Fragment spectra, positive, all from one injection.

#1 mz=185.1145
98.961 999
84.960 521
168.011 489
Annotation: Reads as inorganic or metal-containing ion. A better scan would help confirm this. RT 5.0 min.

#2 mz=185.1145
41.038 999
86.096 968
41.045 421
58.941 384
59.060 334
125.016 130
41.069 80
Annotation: No confident formula. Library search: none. RT 5.2 min.

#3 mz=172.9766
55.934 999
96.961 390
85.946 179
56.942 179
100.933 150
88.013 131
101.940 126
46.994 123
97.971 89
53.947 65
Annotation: Reads as inorganic or metal-containing ion. RT 5.1 min.

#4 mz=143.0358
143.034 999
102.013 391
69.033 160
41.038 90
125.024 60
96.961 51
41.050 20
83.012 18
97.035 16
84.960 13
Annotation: Small ions: 41.038 C3H5+. No confident formula. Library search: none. RT 5.2 min.

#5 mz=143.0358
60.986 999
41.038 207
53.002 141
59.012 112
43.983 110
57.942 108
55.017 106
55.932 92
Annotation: Small ions: 41.038 C3H5+. No confident formula. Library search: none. RT 4.9 min.

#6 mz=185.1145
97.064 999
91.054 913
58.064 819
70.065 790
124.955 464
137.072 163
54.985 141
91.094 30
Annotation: Reads as inorganic or metal-containing ion. A better scan would help confirm this. RT 5.0 min.

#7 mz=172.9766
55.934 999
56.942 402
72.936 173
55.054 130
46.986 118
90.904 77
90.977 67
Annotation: Reads as inorganic or metal-containing ion. RT 5.2 min.

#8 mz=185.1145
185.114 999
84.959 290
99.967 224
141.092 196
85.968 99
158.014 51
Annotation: Reads as inorganic or metal-containing ion. A better scan would help confirm this. RT 5.1 min.

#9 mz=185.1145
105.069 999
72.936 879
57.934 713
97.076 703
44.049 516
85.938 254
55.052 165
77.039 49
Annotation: Reads as inorganic or metal-containing ion. A better scan would help confirm this. RT 5.0 min.

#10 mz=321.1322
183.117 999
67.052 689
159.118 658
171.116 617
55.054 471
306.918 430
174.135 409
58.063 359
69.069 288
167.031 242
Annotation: Small ions: 69.069 C5H9+, 55.054 C4H7+. No confident formula. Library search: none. RT 5.2 min.

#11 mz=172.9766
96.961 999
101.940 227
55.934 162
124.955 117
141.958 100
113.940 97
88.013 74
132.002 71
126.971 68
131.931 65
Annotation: Reads as inorganic or metal-containing ion. RT 4.9 min.

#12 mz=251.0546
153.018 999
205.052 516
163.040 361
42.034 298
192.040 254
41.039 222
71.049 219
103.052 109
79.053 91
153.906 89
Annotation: The ion is C12H11O6+. RT 5.0 min.

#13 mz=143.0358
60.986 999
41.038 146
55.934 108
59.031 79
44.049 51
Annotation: Small ions: 41.038 C3H5+. No confident formula. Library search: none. RT 5.1 min.

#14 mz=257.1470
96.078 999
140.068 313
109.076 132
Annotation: Best ion formula, uncertain: C10H22N2NaO4+. RT 5.0 min.
Assigned peaks: m/z 96.078 C4H11NNa+; m/z 109.076 C6H9N2+; m/z 140.068 C5H11NNaO2+

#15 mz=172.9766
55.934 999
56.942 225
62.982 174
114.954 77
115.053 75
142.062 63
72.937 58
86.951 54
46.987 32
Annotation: Reads as inorganic or metal-containing ion. RT 5.2 min.

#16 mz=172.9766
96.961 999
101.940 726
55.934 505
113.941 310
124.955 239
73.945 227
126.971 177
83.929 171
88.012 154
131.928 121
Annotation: Reads as inorganic or metal-containing ion. RT 5.1 min.

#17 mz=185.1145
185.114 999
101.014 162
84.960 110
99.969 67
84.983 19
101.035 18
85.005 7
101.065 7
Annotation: Reads as inorganic or metal-containing ion. A better scan would help confirm this. RT 5.1 min.

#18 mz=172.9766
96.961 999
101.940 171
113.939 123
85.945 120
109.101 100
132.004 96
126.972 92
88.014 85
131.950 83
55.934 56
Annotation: Reads as inorganic or metal-containing ion. RT 5.2 min.

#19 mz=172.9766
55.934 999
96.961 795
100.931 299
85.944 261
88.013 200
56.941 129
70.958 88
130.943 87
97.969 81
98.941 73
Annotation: Reads as inorganic or metal-containing ion. RT 4.9 min.

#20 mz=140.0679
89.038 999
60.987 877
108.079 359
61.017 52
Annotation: Best ion formula, uncertain: C5H11NNaO2+. A better scan would help confirm this. Much of the strong signal is not assigned to this ion. RT 5.2 min.

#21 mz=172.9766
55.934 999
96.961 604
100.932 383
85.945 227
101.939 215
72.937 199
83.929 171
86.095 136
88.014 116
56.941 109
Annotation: Reads as inorganic or metal-containing ion. RT 5.2 min.

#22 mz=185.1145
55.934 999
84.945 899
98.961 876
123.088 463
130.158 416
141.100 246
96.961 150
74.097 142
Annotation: Reads as inorganic or metal-containing ion. A better scan would help confirm this. RT 5.2 min.

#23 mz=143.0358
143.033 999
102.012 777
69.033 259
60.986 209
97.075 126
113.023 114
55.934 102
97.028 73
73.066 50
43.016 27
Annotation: No confident formula. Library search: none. RT 5.1 min.

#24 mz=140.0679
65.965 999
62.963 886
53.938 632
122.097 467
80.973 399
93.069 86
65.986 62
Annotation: Best ion formula, uncertain: C5H11NNaO2+. A better scan would help confirm this. Much of the strong signal is not assigned to this ion. RT 4.9 min.

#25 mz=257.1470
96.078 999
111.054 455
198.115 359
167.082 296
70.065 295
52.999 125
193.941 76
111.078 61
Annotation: The ion is C10H22N2NaO4+. A better scan would help confirm this. RT 5.2 min.
Assigned peaks: m/z 52.999 CH2NaO+; m/z 70.065 C4H8N+; m/z 96.078 C4H11NNa+; m/z 111.054 C3H8N2NaO+; m/z 111.078 C5H12NaO+
Chance of each structure for C5H11NO2 [2M+Na]+: Diethylcarbamic acid, CCN(CC)C(=O)O: 0.17; something else: 0.83

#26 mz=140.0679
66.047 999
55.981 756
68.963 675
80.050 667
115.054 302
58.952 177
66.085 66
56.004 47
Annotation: Best ion formula, uncertain: C5H11NNaO2+. A better scan would help confirm this. Much of the strong signal is not assigned to this ion. RT 5.0 min.

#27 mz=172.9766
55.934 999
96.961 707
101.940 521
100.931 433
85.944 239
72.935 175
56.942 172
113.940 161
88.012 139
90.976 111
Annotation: Reads as inorganic or metal-containing ion. RT 5.0 min.

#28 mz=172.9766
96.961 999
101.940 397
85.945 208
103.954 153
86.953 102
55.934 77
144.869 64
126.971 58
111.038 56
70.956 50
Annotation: Reads as inorganic or metal-containing ion. RT 5.0 min.

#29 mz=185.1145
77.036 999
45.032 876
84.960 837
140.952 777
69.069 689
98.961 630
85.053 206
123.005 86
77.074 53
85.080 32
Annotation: The ion is C8H18NaO3+. This ion alone may not settle the call. RT 5.1 min.

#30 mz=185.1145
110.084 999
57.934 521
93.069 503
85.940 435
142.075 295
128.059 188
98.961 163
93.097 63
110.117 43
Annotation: Reads as inorganic or metal-containing ion. A better scan would help confirm this. RT 5.2 min.

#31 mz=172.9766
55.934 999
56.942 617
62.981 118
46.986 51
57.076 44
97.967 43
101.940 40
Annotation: Reads as inorganic or metal-containing ion. RT 5.1 min.

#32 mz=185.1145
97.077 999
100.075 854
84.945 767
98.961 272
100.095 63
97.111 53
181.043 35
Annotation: Reads as inorganic or metal-containing ion. A better scan would help confirm this. RT 5.2 min.

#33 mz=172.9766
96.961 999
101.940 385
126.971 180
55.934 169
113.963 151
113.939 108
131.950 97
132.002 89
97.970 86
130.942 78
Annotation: Reads as inorganic or metal-containing ion. RT 5.2 min.

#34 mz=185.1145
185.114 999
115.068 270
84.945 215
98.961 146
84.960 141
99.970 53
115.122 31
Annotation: Reads as inorganic or metal-containing ion. A better scan would help confirm this. RT 5.0 min.

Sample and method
Organism: Aspergillus section Flavi
Mass spectrometer: Agilent Quadrupole Time-of-Flight LC/MS
Study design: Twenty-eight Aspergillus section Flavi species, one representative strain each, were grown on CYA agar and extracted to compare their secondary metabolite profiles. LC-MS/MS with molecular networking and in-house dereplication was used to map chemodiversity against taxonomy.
This injection: time: 7 days; extract: isopropanol:ethyl acetate (1:3) with 1% formic acid; medium: Czapek yeast agar (CYA); material: agar culture plugs
Title: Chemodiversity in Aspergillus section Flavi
